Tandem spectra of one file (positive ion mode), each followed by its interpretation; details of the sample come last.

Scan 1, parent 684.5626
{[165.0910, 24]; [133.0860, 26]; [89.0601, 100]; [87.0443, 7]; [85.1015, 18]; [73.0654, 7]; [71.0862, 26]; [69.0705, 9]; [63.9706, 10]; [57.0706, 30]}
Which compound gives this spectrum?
Small ions: 133.0860 C6H13O3+, 89.0601 C4H9O2+, 87.0443 C4H7O2+, 85.1015 C6H13+, 73.0654 C4H9O+, 71.0862 C5H11+, 69.0705 C5H9+, 57.0706 C4H9+. It comes off at 8.9 min.

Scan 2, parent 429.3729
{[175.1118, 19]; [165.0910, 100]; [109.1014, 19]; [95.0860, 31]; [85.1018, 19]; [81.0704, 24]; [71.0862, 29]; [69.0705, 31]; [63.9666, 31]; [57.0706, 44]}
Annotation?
Small ions: 109.1014 C8H13+, 95.0860 C7H11+, 85.1018 C6H13+, 81.0704 C6H9+, 71.0862 C5H11+, 69.0705 C5H9+, 57.0706 C4H9+. It comes off at 9.0 min.

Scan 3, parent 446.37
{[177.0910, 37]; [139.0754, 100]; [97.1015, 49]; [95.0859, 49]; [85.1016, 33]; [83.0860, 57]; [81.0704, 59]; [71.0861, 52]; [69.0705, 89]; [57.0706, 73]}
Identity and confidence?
Best ion formula, uncertain: C29H49O3+. The selected precursor is its M+1 isotope peak. It comes off at 8.9 min.

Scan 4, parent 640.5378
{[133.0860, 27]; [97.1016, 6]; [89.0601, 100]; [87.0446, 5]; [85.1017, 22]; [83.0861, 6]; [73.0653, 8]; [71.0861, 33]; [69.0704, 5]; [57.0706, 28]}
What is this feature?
Small ions: 133.0860 C6H13O3+, 97.1016 C7H13+, 89.0601 C4H9O2+, 87.0446 C4H7O2+, 85.1017 C6H13+, 83.0861 C6H11+, 73.0653 C4H9O+, 71.0861 C5H11+, 69.0704 C5H9+, 57.0706 C4H9+. It comes off at 8.9 min.

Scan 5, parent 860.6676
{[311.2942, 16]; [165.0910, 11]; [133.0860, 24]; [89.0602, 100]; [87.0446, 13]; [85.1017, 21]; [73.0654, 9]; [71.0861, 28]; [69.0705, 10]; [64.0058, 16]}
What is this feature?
Small ions: 133.0860 C6H13O3+, 89.0602 C4H9O2+, 87.0446 C4H7O2+, 85.1017 C6H13+, 73.0654 C4H9O+, 71.0861 C5H11+, 69.0705 C5H9+. It comes off at 8.9 min.

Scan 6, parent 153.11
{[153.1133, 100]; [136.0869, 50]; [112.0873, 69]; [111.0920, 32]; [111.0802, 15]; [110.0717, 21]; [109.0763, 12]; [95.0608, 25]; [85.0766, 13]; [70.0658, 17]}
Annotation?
Small ions: 85.0766 C4H9N2+, 70.0658 C4H8N+. It comes off at 8.9 min.

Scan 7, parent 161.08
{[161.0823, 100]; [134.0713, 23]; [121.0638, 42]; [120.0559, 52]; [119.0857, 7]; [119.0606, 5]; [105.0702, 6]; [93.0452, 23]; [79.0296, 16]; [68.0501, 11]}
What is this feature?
Small ions: 93.0452 C5H5N2+, 79.0296 C4H3N2+, 68.0501 C4H6N+. It comes off at 8.9 min.

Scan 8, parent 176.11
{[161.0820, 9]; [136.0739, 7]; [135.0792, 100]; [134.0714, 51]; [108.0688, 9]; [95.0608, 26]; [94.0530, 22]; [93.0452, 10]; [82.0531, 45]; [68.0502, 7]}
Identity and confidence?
No confident match or formula. It comes off at 9.0 min.

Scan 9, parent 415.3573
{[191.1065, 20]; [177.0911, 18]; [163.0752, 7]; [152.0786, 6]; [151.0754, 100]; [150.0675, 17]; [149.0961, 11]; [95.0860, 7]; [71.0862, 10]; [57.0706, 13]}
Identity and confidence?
Small ions: 149.0961 C10H13O+, 95.0860 C7H11+, 71.0862 C5H11+, 57.0706 C4H9+. It comes off at 8.9 min.

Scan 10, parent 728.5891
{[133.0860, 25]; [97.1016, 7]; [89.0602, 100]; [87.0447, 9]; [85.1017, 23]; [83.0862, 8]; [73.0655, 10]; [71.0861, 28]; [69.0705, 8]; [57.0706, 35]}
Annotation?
Small ions: 133.0860 C6H13O3+, 97.1016 C7H13+, 89.0602 C4H9O2+, 87.0447 C4H7O2+, 85.1017 C6H13+, 83.0862 C6H11+, 73.0655 C4H9O+, 71.0861 C5H11+, 69.0705 C5H9+, 57.0706 C4H9+. It comes off at 8.9 min.

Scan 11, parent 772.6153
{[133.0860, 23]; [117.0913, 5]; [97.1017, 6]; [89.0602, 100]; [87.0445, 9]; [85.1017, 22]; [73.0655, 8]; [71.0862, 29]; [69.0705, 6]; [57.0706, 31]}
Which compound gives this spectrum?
Small ions: 133.0860 C6H13O3+, 97.1017 C7H13+, 89.0602 C4H9O2+, 87.0445 C4H7O2+, 85.1017 C6H13+, 73.0655 C4H9O+, 71.0862 C5H11+, 69.0705 C5H9+, 57.0706 C4H9+. It comes off at 8.9 min.

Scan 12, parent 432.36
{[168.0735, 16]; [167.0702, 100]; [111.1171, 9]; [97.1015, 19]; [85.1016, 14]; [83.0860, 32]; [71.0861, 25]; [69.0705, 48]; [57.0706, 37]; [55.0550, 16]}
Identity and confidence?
Small ions: 111.1171 C8H15+, 97.1015 C7H13+, 85.1016 C6H13+, 83.0860 C6H11+, 71.0861 C5H11+, 69.0705 C5H9+, 57.0706 C4H9+, 55.0550 C4H7+. It comes off at 8.9 min.

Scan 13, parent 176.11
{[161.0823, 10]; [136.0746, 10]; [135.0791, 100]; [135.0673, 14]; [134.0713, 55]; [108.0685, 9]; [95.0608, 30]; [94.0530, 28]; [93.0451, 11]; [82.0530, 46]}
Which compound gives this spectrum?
No confident match or formula. It comes off at 8.9 min.

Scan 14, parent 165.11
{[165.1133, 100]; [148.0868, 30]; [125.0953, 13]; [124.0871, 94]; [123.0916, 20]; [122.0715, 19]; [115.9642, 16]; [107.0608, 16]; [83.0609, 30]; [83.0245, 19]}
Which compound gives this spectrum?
Small ions: 83.0609 C4H7N2+. It comes off at 8.9 min.

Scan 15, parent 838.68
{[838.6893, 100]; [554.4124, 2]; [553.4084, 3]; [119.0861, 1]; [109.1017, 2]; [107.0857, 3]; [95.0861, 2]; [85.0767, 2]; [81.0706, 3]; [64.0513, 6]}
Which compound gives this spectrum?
Best ion formula, uncertain: C50H93O9+. The selected precursor is its M+1 isotope peak. It comes off at 8.9 min.

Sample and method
Organism: Euphorbiaceae
MS platform: Q-Exactive Plus
Preparation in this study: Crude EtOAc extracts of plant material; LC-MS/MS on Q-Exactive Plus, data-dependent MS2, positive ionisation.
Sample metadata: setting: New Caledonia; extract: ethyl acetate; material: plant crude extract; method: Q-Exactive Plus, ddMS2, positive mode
Data set: New Caledonian Euphorbiaceae part2
MassIVE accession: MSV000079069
